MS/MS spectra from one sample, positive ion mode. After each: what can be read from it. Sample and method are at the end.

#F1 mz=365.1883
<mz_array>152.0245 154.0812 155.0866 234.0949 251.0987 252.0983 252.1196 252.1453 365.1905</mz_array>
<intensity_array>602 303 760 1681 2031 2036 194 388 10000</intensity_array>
Low-mass fragments fit 155.0866 C12H11+. Ranked ion formulas (unconfirmed): C19H29N2O3S+ (92% of fragment height). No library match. RT = 666 s

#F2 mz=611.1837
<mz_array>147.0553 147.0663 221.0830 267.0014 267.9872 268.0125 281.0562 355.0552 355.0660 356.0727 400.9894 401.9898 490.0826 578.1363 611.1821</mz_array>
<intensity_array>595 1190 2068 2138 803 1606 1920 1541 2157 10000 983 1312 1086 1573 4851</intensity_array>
Ranked ion formulas (unconfirmed): C28H32N2NaO12+ (94% of fragment height). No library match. RT = 679 s

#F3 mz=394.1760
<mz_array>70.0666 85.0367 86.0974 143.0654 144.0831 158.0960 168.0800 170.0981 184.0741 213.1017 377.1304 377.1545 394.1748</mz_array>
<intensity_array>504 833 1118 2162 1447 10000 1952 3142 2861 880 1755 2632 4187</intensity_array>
Assigned ions: 168.0800 C12H10N+, 158.0960 C11H12N+. Ion C22H24N3O4+, likely [M+H]+ of C22H23N3O4; structure open. RT = 686 s

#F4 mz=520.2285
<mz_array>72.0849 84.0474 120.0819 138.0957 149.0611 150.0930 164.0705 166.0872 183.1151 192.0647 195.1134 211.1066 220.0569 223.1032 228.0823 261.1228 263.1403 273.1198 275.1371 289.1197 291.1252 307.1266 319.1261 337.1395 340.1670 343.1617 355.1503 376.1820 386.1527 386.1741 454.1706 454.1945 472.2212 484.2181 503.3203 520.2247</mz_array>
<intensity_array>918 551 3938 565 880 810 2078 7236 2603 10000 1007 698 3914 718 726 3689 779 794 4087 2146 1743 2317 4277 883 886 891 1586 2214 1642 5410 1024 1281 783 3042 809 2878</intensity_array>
Low-mass fragments fit 120.0819 C8H10N+. Ranked ion formulas (unconfirmed): C23H39NO10P+ (97% of fragment height). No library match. RT = 668 s

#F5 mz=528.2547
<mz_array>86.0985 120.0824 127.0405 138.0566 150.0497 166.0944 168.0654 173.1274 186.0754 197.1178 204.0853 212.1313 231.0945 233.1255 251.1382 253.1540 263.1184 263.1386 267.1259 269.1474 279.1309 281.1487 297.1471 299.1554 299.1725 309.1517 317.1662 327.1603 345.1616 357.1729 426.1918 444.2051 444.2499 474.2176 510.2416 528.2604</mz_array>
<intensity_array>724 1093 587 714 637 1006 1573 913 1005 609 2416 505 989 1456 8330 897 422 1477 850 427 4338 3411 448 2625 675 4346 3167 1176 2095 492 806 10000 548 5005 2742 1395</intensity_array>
Ion C24H38N3O10+, likely [M+H]+ of C24H37N3O10; structure open. A better scan would help confirm this. RT = 676 s

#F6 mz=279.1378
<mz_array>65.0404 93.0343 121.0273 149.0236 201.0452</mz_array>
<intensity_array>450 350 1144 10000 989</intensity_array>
Ion formula C19H19O2+; adduct and structure open. May be an in-source fragment. Some main peaks are unassigned, so the spectrum may be mixed. RT = 664 s

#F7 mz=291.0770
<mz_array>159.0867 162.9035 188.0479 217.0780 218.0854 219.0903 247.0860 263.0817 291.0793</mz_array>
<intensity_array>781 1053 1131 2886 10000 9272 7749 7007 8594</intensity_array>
Mass differences fit CO to 263.0817, C2H2O3 to 217.0780. Peaks explained: 263.0817 C16H11N2O2+, 247.0860 C16H11N2O+, 217.0780 C15H9N2+. Tentative composition C17H11N2O3+. RT = 665 s

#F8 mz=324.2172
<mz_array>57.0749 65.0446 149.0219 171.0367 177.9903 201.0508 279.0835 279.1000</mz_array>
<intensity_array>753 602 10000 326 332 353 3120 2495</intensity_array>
Tentative composition C18H30NO4+. A better scan would help confirm this. RT = 672 s

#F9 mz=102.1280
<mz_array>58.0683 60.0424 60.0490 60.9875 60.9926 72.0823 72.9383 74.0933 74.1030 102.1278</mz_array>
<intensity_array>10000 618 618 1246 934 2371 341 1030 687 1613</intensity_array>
Tentative composition C6H16N+. The call may need more than this one scan. Some main peaks are unassigned, so the spectrum may be mixed. RT = 675 s

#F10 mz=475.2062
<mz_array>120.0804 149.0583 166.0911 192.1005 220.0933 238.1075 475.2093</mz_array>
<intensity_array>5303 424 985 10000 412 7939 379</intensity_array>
[2M+H]+ of C12H15NO4, probably N-lactoyl-phenylalanine, CC(O)C(=O)NC(Cc1ccccc1)C(=O)O. Another ion of the same compound would help confirm this. RT = 664 s

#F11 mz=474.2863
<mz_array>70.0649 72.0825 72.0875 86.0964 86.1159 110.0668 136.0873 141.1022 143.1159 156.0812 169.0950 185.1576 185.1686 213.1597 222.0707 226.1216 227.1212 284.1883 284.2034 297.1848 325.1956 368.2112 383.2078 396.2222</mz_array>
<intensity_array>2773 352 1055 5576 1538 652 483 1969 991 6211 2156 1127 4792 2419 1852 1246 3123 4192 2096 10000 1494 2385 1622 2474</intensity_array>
Low-mass fragments fit 156.0812 C11H10N+, 86.0964 C5H12N+, 70.0649 C4H8N+. No formula scored well. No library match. RT = 688 s

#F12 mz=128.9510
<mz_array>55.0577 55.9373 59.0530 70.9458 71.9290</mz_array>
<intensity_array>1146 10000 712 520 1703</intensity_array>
Reads as inorganic or metal-containing ion. RT = 673 s

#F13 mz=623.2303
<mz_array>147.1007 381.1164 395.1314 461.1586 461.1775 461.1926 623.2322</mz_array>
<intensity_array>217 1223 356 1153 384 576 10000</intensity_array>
Mass differences fit C6H10O5 to 461.1775. Ranked ion formulas (unconfirmed): C23H44O17P+ (100% of fragment height); C28H40NaO14+ (100% of fragment height). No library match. RT = 679 s

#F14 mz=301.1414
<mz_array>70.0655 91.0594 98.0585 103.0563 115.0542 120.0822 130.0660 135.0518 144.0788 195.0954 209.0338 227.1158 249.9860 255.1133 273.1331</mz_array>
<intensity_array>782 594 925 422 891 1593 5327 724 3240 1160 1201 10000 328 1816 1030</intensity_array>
Low-mass fragments fit 130.0660 C9H8N+, 120.0822 C8H10N+, 115.0542 C9H7+, 70.0655 C4H8N+. No formula scored well. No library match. RT = 672 s

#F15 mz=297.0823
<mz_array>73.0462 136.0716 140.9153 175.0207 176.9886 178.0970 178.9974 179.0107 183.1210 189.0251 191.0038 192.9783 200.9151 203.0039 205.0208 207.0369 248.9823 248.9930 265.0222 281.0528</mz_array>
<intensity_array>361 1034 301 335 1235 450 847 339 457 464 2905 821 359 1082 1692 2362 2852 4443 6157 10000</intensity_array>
Reads as siloxane background ion. RT = 671 s

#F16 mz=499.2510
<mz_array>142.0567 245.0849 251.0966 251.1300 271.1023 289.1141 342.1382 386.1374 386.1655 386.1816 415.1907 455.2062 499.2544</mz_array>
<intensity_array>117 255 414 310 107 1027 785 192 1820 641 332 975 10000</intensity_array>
Ion C24H36N4NaO6+, likely [M+Na]+ of C24H36N4O6; structure open. Another ion of the same compound would help confirm this. RT = 682 s

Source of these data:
Source given for the study: vinegar
Instrument: Agilent 5977B,  TripleTOF5600
Sample: material: commercial vinegar
Dataset: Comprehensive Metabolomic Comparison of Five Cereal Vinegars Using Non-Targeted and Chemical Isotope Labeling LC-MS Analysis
Tags: GC-MS, LC-MS
